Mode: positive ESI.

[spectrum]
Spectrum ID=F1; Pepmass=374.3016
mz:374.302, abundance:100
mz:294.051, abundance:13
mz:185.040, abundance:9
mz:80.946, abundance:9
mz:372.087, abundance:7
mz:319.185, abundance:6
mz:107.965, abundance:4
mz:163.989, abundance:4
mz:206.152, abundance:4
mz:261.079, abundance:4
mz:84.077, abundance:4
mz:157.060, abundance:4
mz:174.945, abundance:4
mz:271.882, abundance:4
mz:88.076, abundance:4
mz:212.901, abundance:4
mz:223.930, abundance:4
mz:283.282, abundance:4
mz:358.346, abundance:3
Composition C22H41NNaO2+; not identified further. This ion alone may not settle the call. Elutes at 495 s.

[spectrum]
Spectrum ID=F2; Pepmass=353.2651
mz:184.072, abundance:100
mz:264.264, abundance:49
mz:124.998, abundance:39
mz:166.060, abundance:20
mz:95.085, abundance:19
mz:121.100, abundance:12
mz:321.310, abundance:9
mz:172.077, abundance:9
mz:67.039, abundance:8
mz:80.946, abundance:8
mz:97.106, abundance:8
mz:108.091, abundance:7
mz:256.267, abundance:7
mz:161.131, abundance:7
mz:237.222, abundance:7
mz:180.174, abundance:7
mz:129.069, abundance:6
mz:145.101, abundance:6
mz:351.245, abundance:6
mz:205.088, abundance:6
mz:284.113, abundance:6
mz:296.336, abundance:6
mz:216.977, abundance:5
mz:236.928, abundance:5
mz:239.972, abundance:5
Fragments with one fitting formula: 145.101 C11H13+, 129.069 C10H9+, 121.100 C9H13+, 95.085 C7H11+. Elutes at 503 s.

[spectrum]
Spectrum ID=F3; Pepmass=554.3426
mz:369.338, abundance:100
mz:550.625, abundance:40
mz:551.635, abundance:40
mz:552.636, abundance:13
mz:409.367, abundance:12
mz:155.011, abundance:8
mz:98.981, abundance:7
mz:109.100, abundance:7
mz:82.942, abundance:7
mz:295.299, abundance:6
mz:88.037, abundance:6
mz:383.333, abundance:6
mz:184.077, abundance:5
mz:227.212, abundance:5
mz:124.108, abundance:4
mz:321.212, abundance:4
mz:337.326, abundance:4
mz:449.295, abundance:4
Composition C26H53NO9P+; not identified further. Elutes at 514 s.

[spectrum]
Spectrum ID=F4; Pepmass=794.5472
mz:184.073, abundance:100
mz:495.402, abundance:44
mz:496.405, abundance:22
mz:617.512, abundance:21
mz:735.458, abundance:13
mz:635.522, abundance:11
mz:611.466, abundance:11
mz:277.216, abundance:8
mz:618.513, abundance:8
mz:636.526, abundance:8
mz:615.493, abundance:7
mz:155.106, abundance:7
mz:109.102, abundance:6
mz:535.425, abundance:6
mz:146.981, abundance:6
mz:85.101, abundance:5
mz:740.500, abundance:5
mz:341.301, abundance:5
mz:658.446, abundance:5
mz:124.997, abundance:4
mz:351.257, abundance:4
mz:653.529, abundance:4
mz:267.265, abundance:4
Fragments with one fitting formula: 155.106 C9H15O2+, 85.101 C6H13+. Elutes at 517 s.

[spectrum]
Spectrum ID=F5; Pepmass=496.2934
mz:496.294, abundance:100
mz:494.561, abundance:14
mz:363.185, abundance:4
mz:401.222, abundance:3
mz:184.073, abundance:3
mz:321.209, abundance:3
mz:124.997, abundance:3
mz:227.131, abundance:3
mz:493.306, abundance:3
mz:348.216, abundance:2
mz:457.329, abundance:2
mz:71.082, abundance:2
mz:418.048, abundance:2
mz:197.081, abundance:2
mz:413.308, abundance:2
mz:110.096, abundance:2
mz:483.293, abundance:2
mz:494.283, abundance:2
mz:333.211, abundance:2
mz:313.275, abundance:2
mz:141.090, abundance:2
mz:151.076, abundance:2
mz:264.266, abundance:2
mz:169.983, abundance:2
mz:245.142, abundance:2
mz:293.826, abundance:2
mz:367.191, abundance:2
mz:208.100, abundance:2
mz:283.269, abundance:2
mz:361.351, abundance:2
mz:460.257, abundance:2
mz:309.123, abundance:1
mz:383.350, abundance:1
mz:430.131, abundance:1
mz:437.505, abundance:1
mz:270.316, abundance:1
Ion formula probably C28H44NNaO3P+. This ion alone may not settle the call. Elutes at 557 s.

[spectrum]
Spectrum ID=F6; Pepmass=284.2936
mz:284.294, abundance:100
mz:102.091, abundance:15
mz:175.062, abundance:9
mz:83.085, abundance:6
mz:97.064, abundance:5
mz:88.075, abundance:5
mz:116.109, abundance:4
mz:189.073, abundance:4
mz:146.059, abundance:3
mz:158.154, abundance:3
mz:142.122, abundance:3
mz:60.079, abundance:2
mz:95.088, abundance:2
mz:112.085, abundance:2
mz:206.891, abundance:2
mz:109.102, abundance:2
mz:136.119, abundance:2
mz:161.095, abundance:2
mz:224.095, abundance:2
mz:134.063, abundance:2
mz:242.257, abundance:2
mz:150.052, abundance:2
Likely formula C18H37NO ([M+H]+, ion C18H38NO+). Elutes at 560 s.

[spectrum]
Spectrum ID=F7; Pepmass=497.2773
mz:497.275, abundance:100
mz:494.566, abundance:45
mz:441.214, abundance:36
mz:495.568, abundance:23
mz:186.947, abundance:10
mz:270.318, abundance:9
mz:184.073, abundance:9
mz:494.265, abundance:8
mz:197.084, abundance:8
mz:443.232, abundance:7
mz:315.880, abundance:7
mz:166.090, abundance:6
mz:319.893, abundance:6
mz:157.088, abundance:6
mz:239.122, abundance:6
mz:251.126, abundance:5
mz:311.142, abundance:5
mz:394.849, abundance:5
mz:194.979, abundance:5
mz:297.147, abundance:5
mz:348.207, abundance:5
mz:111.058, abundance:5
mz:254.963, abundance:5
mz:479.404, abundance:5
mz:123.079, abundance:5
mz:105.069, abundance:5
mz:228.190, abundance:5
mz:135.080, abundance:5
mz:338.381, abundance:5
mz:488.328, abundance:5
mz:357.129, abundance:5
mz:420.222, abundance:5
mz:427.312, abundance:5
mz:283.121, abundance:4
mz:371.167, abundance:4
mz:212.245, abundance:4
Composition C28H43NaO4P+; not identified further. This ion alone may not settle the call. Elutes at 566 s.

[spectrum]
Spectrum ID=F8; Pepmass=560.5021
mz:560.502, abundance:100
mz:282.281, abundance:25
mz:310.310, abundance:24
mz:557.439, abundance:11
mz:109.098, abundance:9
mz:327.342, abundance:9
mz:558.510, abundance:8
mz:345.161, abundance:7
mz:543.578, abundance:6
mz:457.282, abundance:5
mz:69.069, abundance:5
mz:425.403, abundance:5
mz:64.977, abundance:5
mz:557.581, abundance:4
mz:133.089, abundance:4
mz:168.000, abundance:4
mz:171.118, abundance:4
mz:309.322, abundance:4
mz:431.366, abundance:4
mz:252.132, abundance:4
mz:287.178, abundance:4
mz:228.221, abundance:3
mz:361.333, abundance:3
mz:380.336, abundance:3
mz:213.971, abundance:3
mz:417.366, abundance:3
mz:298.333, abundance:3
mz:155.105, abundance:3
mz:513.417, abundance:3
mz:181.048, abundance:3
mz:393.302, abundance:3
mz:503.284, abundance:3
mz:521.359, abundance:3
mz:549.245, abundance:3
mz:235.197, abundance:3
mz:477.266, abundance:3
Ion formula probably C36H66NO3+. This scan alone may not settle the call. Elutes at 607 s.

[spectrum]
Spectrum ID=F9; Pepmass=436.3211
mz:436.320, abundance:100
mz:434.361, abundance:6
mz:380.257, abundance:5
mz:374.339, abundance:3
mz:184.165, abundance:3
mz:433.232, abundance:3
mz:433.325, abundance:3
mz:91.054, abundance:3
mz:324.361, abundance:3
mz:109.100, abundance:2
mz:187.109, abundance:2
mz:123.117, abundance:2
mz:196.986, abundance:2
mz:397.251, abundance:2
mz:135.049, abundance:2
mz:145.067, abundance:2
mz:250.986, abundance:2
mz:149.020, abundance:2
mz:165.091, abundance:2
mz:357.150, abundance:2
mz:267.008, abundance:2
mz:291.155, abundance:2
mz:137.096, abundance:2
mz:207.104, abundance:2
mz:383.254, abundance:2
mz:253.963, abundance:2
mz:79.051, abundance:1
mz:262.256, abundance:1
Precursor loses C4H8 to 380.257. Fragments with one fitting formula: 165.091 C10H13O2+, 137.096 C9H13O+, 123.117 C9H15+, 109.100 C8H13+, 91.054 C7H7+. Elutes at 630 s.

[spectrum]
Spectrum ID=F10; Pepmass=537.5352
mz:282.277, abundance:100, id:C18H36NO+
mz:318.791, abundance:20
mz:299.305, abundance:17, id:C18H39N2O+
mz:363.789, abundance:15
mz:408.789, abundance:14
mz:264.266, abundance:12
mz:453.786, abundance:11
mz:537.533, abundance:9, id:C34H69N2O2+ precursor
mz:379.784, abundance:4
mz:535.499, abundance:4
Likely formula C34H68N2O2 ([M+H]+, ion C34H69N2O2+). This scan alone may not settle the call. (p = 0.75). Elutes at 631 s.
Candidates for C34H68N2O2 [M+H]+, with the chance of each: N-[2-(hexadecanoylamino)ethyl]hexadecanamide, CCCCCCCCCCCCCCCC(=O)NCCNC(=O)CCCCCCCCCCCCCCC 0.27; 2-hexyl-N-[2-(2-hexyldecanoylamino)ethyl]decanamide, CCCCCCCCC(CCCCCC)C(=O)NCCNC(=O)C(CCCCCC)CCCCCCCC 0.03; other 0.70

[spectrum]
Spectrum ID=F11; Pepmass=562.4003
mz:282.279, abundance:100, id:C18H36NO+
mz:310.310, abundance:88, id:C20H40NO+
mz:299.305, abundance:31
mz:327.336, abundance:24
mz:559.293, abundance:23
mz:309.325, abundance:19
mz:281.295, abundance:18
mz:283.281, abundance:17
mz:560.295, abundance:10
mz:363.172, abundance:9, id:C20H28O4P+
mz:559.517, abundance:8
mz:475.299, abundance:4
Ion formula probably C33H57NO4P+. (p = 0.52). Elutes at 637 s.
Candidates for C33H53O4P [M+NH4]+, with the chance of each: bis(2,4-ditert-butylphenyl) pentyl phosphate, CCCCCOP(=O)(Oc1ccc(C(C)(C)C)cc1C(C)(C)C)Oc1ccc(C(C)(C)C)cc1C(C)(C)C 0.12; other 0.88

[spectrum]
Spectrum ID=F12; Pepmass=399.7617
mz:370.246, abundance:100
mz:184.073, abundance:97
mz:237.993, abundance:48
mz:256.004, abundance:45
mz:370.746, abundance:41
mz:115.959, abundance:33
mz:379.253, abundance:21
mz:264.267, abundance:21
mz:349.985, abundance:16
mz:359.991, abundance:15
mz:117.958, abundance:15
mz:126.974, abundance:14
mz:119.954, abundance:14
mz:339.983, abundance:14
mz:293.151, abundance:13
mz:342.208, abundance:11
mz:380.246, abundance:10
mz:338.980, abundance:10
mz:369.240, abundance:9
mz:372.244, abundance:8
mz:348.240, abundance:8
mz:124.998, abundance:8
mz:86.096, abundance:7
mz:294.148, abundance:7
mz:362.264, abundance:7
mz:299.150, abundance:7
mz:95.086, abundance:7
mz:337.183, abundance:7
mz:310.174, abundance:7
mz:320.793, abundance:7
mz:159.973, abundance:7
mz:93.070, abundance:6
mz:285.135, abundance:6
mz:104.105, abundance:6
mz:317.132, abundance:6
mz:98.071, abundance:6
Fragments with one fitting formula: 95.086 C7H11+, 93.070 C7H9+, 86.096 C5H12N+. Elutes at 778 s.

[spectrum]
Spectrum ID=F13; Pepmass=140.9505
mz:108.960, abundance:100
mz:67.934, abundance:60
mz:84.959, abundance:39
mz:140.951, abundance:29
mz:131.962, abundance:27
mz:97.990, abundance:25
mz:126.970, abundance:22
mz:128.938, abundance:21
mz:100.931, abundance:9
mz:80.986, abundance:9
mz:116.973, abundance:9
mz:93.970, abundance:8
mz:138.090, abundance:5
Ion formula probably C3H3Cl2O2+. Much of the strong signal is not assigned to this ion. Elutes at 783 s.

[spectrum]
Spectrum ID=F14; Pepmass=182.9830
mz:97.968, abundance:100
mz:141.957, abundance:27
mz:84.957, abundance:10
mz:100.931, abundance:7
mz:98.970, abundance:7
Reads as inorganic or metal-containing ion. (p = 0.80). Elutes at 950 s.

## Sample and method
MS platform: impact
Sample metadata: medium: SCFM1 with 0.5% porcine gastric mucin; run type: medium control; time: 72 h
Study: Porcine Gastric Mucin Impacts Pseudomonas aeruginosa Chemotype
